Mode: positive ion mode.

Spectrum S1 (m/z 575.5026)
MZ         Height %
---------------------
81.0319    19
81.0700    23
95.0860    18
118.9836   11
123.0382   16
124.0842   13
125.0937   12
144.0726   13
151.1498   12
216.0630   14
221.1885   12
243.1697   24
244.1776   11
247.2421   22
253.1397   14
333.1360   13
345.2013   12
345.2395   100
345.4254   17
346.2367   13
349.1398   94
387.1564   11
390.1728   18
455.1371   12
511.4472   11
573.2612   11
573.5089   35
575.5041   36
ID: Low-mass fragments fit 95.0860 C7H11+, 81.0700 C6H9+. Observed at 667 s.

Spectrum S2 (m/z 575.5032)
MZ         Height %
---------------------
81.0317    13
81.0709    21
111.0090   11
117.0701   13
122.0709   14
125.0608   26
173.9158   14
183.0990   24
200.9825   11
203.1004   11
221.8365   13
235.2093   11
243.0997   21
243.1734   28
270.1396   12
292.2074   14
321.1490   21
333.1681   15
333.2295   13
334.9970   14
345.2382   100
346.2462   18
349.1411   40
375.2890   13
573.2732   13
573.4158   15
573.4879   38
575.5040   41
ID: Low-mass fragments fit 122.0709 C6H8N3+, 117.0701 C9H9+. Observed at 678 s.

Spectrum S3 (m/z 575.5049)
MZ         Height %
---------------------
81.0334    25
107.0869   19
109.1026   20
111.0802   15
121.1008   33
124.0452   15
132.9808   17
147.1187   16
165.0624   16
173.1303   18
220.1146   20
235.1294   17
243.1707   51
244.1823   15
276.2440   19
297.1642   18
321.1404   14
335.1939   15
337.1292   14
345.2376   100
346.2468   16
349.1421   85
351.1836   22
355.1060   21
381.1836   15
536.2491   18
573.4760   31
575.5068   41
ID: Low-mass fragments fit 121.1008 C9H13+. Observed at 676 s.

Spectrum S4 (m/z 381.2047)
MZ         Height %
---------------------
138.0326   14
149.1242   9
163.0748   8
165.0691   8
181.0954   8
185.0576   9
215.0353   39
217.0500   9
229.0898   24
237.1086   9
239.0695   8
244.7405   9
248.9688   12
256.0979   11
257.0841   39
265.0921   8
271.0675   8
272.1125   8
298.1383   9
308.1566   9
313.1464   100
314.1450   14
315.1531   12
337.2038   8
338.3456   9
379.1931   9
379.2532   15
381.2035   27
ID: Tentative composition C24H29O4+. A better scan would help confirm this. Observed at 667 s.

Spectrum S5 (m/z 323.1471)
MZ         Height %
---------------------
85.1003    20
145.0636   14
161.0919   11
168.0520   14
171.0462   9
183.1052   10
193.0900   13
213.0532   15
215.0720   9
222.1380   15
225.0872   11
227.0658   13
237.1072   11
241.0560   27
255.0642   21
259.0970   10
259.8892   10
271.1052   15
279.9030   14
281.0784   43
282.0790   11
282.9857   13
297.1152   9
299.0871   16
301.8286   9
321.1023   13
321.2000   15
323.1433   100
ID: Low-mass fragments fit 161.0919 C6H13N2O3+, 85.1003 C6H13+. Observed at 663 s.

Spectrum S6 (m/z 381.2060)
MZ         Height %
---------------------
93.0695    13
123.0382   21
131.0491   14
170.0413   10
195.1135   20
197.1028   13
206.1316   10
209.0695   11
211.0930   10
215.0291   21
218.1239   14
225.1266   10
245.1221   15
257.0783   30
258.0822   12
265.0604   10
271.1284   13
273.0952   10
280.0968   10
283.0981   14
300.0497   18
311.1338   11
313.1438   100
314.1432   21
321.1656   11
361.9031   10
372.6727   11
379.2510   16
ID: Tentative composition C24H29O4+. Some main peaks are unassigned, so the spectrum may be mixed. Observed at 668 s.

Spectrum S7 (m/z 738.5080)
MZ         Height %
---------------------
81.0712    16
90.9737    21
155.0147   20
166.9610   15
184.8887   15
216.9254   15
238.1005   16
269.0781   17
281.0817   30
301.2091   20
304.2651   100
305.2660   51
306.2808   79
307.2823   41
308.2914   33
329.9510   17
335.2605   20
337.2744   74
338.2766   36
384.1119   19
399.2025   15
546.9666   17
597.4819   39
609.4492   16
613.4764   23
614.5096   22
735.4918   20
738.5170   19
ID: Tentative composition C41H73NO8P+. A better scan would help confirm this. Observed at 666 s.

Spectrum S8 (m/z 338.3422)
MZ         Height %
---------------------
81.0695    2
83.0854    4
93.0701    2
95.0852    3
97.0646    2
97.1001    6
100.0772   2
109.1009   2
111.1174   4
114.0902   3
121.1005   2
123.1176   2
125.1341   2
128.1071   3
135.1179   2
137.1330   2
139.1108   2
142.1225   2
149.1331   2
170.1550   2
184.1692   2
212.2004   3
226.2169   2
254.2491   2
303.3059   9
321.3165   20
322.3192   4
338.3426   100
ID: A weak lead: FA 22:1 amide, C22H43NO, [M+H]+. (p = 0.51). Observed at 677 s.
Peaks:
81.0695: C6H9+
83.0854: C6H11+
93.0701: C7H9+
95.0852: C7H11+
97.0646: C6H9O+
109.1009: C8H13+
111.1174: C8H15+
121.1005: C9H13+
123.1176: C9H15+
128.1071: C7H14NO+
137.1330: C10H17+
139.1108: C9H15O+
142.1225: C8H16NO+
149.1331: C11H17+
184.1692: C11H22NO+
212.2004: C13H26NO+
226.2169: C14H28NO+
303.3059: C22H39+
321.3165: C22H41O+
338.3426: C22H44NO+ precursor

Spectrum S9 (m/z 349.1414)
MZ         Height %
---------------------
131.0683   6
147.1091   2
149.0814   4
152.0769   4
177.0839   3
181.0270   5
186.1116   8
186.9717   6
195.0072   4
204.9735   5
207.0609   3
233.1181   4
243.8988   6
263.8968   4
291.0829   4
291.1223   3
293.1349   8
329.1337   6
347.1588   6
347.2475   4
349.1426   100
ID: Composition C20H22NaO4+; not identified further. Another ion of the same compound would help confirm this. Observed at 670 s.

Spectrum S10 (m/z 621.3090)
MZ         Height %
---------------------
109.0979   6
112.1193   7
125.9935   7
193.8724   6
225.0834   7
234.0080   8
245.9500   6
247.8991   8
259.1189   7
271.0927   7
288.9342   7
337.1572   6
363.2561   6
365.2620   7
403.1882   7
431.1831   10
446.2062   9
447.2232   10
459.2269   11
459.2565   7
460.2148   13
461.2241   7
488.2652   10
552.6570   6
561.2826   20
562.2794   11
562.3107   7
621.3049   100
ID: Tentative composition C37H41N4O5+. A better scan would help confirm this. (p = 0.75). Observed at 671 s.
Peaks:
125.9935: C3N3O3+
259.1189: C13H15N4O2+
446.2062: C26H28N3O4+
459.2269: C28H31N2O4+
460.2148: C31H28N2O2+•
488.2652: C30H36N2O4+•
561.2826: C35H37N4O3+
562.2794: C36H38N2O4+•
621.3049: C37H41N4O5+ precursor
Candidates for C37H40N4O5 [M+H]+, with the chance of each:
C=Cc1c(C)c2cc3nc(c4c5[nH]c(cc6nc(cc1[nH]2)C(C)=C6CC)c(C)c5C(=C)C4(O)C(=O)OC)C(CCC(=O)OCC)C3 (21%)
something else (79%)

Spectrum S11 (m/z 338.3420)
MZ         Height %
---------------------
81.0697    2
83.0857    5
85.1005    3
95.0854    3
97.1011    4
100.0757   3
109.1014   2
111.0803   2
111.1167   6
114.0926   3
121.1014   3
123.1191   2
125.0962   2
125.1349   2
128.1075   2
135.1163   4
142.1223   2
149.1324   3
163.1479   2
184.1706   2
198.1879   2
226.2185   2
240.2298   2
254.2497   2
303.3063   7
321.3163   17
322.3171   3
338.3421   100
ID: A weak lead: FA 22:1 amide, C22H43NO, [M+H]+. (p = 0.50). Observed at 675 s.
Peaks:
81.0697: C6H9+
83.0857: C6H11+
85.1005: C6H13+
95.0854: C7H11+
97.1011: C7H13+
100.0757: C5H10NO+
109.1014: C8H13+
111.0803: C7H11O+
111.1167: C8H15+
121.1014: C9H13+
125.0962: C8H13O+
128.1075: C7H14NO+
135.1163: C10H15+
142.1223: C8H16NO+
149.1324: C11H17+
163.1479: C12H19+
321.3163: C22H41O+
338.3421: C22H44NO+ precursor

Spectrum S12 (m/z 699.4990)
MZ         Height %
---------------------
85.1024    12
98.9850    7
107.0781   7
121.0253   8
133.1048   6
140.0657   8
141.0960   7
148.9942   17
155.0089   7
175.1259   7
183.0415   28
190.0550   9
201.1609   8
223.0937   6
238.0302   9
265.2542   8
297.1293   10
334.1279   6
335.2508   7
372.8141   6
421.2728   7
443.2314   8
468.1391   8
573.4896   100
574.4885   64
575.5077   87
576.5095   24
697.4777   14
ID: Tentative composition C39H72O8P+. A better scan would help confirm this. (p = 0.78). Observed at 678 s.
Peaks:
98.9850: H4O4P+
183.0415: C5H12O5P+
421.2728: C21H42O6P+
573.4896: C37H65O4+
Candidates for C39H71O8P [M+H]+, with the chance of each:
CCC=CCC=CCC=CCCCCCCCC(=O)OC(COC(=O)CCCCCCCCCCCCCCC)COP(=O)(O)OCC (14%)
CCCCC=CCC=CCCCCCCCC(=O)OC(COC(=O)CCCCCCCC=CCCCCCCC)COP(=O)(O)OCC (9%)
CCC=CCC=CCC=CCCCCCCCCCC(=O)OC(COC(=O)CCCCCCCCCCCCC)COP(=O)(O)OCC (5%)
CCCC=CCCCCCCCC(=O)OCC(COP(=O)(O)OCC)OC(=O)CCCCCCCCCC=CCC=CCCCCCC (5%)
CCCCC=CCCCCCCCC(=O)OCC(COP(=O)(O)OCC)OC(=O)CCCCCCCCCC=CCC=CCCCCC (3%)
something else (64%)

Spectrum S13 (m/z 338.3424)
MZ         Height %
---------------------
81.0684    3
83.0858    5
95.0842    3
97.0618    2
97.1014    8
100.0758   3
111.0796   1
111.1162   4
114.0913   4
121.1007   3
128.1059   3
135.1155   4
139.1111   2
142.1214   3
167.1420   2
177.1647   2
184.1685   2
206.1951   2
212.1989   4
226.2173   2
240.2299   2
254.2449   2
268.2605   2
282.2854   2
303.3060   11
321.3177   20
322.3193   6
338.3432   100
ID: Composition C22H44NO+; not identified further. A better scan would help confirm this. Observed at 674 s.

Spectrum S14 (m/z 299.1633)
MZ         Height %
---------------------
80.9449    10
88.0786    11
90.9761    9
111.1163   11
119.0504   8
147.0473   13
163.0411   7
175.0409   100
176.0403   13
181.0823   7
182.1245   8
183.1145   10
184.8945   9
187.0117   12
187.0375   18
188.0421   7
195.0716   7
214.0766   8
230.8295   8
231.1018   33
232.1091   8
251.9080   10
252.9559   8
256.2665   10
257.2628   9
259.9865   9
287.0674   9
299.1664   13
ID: Tentative composition C19H23O3+. Some main peaks are unassigned, so the spectrum may be mixed. Observed at 676 s.

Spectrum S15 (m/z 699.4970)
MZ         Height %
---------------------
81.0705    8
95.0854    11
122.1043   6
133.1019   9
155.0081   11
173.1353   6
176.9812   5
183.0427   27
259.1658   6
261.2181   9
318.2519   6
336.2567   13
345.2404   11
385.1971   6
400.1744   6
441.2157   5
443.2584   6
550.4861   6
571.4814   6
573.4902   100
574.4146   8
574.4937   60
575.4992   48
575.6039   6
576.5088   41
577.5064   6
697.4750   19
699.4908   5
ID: Ion C39H72O8P+, likely [M+H]+ of C39H71O8P; structure open. A better scan would help confirm this. (p = 0.72). Observed at 663 s.
Peaks:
81.0705: C6H9+
95.0854: C7H11+
133.1019: C10H13+
345.2404: C22H33O3+
385.1971: C16H34O8P+
573.4902: C37H65O4+
574.4937: C37H66O4+•
576.5088: C37H68O4+•
699.4908: C39H72O8P+ precursor
Candidates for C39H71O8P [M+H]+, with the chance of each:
CCC=CCC=CCC=CCCCCCCCC(=O)OC(COC(=O)CCCCCCCCCCCCCCC)COP(=O)(O)OCC (11%)
CCCC=CCCCCCCCC(=O)OCC(COP(=O)(O)OCC)OC(=O)CCCCCCCCCC=CCC=CCCCCCC (6%)
CCCCC=CCCCCCCCC(=O)OCC(COP(=O)(O)OCC)OC(=O)CCCCCCCCCC=CCC=CCCCCC (6%)
CCCCC=CCC=CCCCCCCCC(=O)OC(COC(=O)CCCCCCCC=CCCCCCCC)COP(=O)(O)OCC (5%)
CCC=CCC=CCC=CCCCCCCCCCC(=O)OC(COC(=O)CCCCCCCCCCCCC)COP(=O)(O)OCC (5%)
something else (67%)

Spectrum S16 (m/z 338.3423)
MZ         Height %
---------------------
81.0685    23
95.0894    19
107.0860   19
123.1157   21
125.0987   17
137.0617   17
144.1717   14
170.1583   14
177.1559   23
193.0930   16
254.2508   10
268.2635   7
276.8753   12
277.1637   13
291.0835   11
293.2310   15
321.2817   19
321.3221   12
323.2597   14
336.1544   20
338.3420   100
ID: Composition C22H44NO+; not identified further. A better scan would help confirm this. Some main peaks are unassigned, so the spectrum may be mixed. Observed at 672 s.

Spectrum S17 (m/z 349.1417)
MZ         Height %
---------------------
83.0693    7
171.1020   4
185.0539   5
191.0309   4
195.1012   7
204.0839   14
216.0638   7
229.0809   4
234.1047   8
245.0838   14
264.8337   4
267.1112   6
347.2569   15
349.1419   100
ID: Composition C20H22NaO4+; not identified further. Another ion of the same compound would help confirm this. Observed at 667 s.

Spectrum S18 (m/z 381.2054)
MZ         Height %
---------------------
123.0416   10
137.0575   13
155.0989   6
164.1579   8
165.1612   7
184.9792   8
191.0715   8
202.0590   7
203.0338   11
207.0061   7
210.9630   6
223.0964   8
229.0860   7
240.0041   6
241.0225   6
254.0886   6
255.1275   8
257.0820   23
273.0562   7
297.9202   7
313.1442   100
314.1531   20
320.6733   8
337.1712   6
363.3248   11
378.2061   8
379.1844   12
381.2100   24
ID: Ion C24H29O4+, likely [M+H]+ of C24H28O4; structure open. Class: Coumarins and derivatives. A better scan would help confirm this. (p = 0.81). Observed at 669 s.
Peaks:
203.0338: C11H7O4+
223.0964: C12H15O4+
229.0860: C14H13O3+
257.0820: C15H13O4+
313.1442: C19H21O4+
381.2100: C24H29O4+ precursor
Candidates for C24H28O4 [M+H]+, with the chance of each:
Ponfolin, C=CC(C)(C)Oc1c2c(c(C(C)(C)C=C)c3oc(=O)ccc13)OC(C)(C)C=C2 (39%)
Clausarin, C=CC(C)(C)c1cc2c(O)c3c(c(C(C)(C)C=C)c2oc1=O)OC(C)(C)C=C3 (5%)
something else (56%)

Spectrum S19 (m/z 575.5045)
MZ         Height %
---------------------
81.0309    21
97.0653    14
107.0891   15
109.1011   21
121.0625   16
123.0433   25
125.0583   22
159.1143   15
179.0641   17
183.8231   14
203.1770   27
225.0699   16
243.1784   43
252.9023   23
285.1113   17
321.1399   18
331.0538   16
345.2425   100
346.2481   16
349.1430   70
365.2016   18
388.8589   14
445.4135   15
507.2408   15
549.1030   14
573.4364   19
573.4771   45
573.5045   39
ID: Low-mass fragments fit 109.1011 C8H13+, 97.0653 C6H9O+. Observed at 668 s.

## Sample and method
MS platform: maXis 4G
Method: maXis 4G LC-MS
Run type: blank
Project: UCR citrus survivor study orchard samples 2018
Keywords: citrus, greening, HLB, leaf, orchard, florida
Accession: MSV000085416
